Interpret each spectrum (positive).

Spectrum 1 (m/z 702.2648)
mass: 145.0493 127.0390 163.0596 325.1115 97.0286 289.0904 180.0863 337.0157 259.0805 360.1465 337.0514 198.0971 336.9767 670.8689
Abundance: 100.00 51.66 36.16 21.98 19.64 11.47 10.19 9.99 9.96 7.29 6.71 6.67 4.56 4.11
By mass alone: 97.0286 C5H5O2+. Formula candidates: C28H50NO15P2+ (score 0.10, explains 92%). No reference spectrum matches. Observed at 1.9 min.

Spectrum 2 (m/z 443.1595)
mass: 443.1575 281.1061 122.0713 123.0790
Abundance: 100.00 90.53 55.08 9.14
Ion formula probably C18H27N4O7S+. (p = 0.67). Observed at 1.9 min.
Peaks:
  m/z 443.1575 C18H27N4O7S+ precursor
  m/z 123.0790 C6H9N3+•
  m/z 122.0713 C6H8N3+
Structure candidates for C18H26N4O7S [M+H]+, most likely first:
  Cc1ncc(Cn2c(C)c(CCOC3OC(CO)C(O)C(O)C3O)sc2=O)c(N)n1 (in silico) 0.17
  other 0.83

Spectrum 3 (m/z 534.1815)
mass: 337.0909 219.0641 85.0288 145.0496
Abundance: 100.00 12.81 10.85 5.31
Ion formula probably C22H32NO14+. (p = 0.66). Observed at 2.0 min.
Peaks:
  m/z 337.0909 C16H17O8+
  m/z 145.0496 C6H9O4+
  m/z 85.0288 C4H5O2+

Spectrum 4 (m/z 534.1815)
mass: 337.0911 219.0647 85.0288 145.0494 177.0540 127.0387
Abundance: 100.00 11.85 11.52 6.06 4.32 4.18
Ion formula probably C22H32NO14+. (p = 0.66). Observed at 3.3 min.
Peaks:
  m/z 337.0911 C16H17O8+
  m/z 219.0647 C12H11O4+
  m/z 177.0540 C10H9O3+
  m/z 145.0494 C6H9O4+
  m/z 127.0387 C6H7O3+
  m/z 85.0288 C4H5O2+

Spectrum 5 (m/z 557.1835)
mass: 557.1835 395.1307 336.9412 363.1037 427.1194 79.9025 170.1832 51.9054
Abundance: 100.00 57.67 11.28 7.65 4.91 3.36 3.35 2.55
Ion formula probably C23H34NaO14+. (p = 0.71). Observed at 3.4 min.
Peaks:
  m/z 557.1835 C23H34NaO14+ precursor
  m/z 427.1194 C17H24NaO11+
  m/z 395.1307 C17H24NaO9+
  m/z 363.1037 C16H20NaO8+

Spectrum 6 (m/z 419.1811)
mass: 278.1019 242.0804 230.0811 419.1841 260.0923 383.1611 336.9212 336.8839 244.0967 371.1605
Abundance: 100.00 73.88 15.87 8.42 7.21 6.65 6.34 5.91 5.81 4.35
Formula candidates: C21H27N2O7+ (score 0.63, explains 80%). If right, neutral C21H26N2O7, [M+H]+. Under C21H27N2O7+: peaks explained: 383.1611 C21H23N2O5+, 371.1605 C20H23N2O5+, 278.1019 C14H16NO5+, 260.0923 C14H14NO4+, 244.0967 C14H14NO3+, 242.0804 C14H12NO3+, 230.0811 C13H12NO3+. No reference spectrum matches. Observed at 3.5 min.

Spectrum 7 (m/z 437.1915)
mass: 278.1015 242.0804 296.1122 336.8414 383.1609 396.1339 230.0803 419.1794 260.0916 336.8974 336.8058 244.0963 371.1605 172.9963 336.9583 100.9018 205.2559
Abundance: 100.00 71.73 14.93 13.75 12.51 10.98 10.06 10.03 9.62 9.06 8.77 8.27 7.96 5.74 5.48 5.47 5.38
Ion formula probably C21H29N2O8+. (p = 0.58). Observed at 3.5 min.
Peaks:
  m/z 383.1609 C21H23N2O5+ (3 H2O lost)
  m/z 371.1605 C20H23N2O5+ (CH6O3 lost)
  m/z 296.1122 C14H18NO6+
  m/z 278.1015 C14H16NO5+
  m/z 260.0916 C14H14NO4+
  m/z 244.0963 C14H14NO3+
  m/z 242.0804 C14H12NO3+
  m/z 230.0803 C13H12NO3+

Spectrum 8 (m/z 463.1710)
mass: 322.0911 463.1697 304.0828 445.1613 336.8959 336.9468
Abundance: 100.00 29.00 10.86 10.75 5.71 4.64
Mass differences fit H2O to 445.1613. Formula candidates: C22H27N2O9+ (score 0.84, explains 51%). If right, neutral C22H26N2O9, [M+H]+. Under C22H27N2O9+: peaks explained: 445.1613 C22H25N2O8+, 322.0911 C15H16NO7+, 304.0828 C15H14NO6+. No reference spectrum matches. Observed at 3.6 min.

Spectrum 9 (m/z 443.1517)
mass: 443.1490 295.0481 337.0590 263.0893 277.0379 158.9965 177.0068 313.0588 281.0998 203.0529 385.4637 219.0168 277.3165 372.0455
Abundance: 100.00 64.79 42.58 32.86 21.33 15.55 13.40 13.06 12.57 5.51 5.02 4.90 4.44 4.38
Mass differences fit C6H10O5 to 281.0998, C6H12O6 to 263.0893. Formula: undetermined. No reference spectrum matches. Observed at 3.6 min.

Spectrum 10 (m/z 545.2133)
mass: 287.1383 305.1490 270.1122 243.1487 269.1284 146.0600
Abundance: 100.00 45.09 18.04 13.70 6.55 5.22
Likely formula C27H32N2O10 ([M+H]+, ion C27H33N2O10+). This scan alone may not settle the call. (p = 0.84). Observed at 3.8 min.
Peaks:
  m/z 305.1490 C16H21N2O4+
  m/z 287.1383 C16H19N2O3+
  m/z 270.1122 C16H16NO3+
  m/z 269.1284 C16H17N2O2+
  m/z 243.1487 C15H19N2O+
  m/z 146.0600 C9H8NO+

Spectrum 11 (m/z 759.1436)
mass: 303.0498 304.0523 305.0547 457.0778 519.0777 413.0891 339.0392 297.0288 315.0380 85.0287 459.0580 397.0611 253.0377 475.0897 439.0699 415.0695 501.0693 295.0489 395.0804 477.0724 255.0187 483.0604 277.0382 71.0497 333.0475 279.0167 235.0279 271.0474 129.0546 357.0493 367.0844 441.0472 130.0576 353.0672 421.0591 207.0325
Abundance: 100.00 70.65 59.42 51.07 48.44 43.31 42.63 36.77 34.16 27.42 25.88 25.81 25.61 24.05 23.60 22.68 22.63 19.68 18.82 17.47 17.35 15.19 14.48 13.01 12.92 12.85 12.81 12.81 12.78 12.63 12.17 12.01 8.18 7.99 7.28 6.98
By mass alone: 85.0287 C4H5O2+, 71.0497 C4H7O+. Formula candidates: C31H35O20S+ (score 0.09, explains 100%). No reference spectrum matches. Observed at 3.8 min.

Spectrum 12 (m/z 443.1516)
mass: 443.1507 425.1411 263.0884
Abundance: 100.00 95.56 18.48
Ion formula probably C18H28NaO11+. This scan alone may not settle the call. (p = 0.72). Observed at 3.9 min.
Peaks:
  m/z 443.1507 C18H28NaO11+ precursor
  m/z 425.1411 C18H26NaO10+ (H2O lost)
  m/z 263.0884 C12H16NaO5+

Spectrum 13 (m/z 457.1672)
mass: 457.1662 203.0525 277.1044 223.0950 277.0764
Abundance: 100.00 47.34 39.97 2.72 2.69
Ion formula probably C19H30NaO11+. (p = 0.81). Observed at 4.1 min.
Peaks:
  m/z 457.1662 C19H30NaO11+ precursor
  m/z 277.1044 C13H18NaO5+
  m/z 277.0764 C7H17O11+
  m/z 223.0950 C10H16NaO4+
  m/z 203.0525 C6H12NaO6+

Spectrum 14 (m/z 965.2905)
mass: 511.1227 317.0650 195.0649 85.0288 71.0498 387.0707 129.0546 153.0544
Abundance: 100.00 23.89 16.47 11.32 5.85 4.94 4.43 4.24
Likely formula C44H52O24 ([M+H]+, ion C44H53O24+). (p = 0.89). Observed at 4.2 min.
Peaks:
  m/z 511.1227 C26H23O11+
  m/z 387.0707 C19H15O9+
  m/z 317.0650 C16H13O7+
  m/z 195.0649 C10H11O4+
  m/z 153.0544 C8H9O3+
  m/z 129.0546 C6H9O3+
  m/z 85.0288 C4H5O2+
  m/z 71.0498 C4H7O+

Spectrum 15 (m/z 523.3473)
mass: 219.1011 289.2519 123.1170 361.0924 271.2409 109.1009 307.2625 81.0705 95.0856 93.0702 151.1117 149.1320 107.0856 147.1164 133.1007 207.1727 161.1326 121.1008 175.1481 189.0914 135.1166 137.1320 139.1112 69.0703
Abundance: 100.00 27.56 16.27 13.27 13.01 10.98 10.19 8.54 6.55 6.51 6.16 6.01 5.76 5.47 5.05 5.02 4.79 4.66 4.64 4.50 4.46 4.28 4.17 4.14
By mass alone: 149.1320 C11H17+, 147.1164 C11H15+, 133.1007 C10H13+, 123.1170 C9H15+, 109.1009 C8H13+, 107.0856 C8H11+, 95.0856 C7H11+, 93.0702 C7H9+, 81.0705 C6H9+. Formula: undetermined. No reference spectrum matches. Observed at 4.4 min.

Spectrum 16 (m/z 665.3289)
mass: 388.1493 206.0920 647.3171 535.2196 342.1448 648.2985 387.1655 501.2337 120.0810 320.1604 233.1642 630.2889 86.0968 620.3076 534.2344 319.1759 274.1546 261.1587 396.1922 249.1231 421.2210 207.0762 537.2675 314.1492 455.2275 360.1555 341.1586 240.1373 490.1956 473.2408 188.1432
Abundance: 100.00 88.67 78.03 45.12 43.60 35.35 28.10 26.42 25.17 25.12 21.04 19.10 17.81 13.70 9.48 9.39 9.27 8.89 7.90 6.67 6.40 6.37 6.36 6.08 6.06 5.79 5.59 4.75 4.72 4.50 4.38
Mass differences fit H2O to 647.3171, CH3NO to 620.3076. By mass alone: 120.0810 C8H10N+, 86.0968 C5H12N+. Formula: undetermined. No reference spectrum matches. Observed at 4.4 min.

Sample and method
Species: Notocactus
Mass spectrometer: Orbitrap Fusion
Study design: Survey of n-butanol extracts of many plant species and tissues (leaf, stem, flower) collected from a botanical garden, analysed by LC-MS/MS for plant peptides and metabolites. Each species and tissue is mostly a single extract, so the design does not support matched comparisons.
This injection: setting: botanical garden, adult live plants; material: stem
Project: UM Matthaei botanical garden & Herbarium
Keywords: Plant peptides
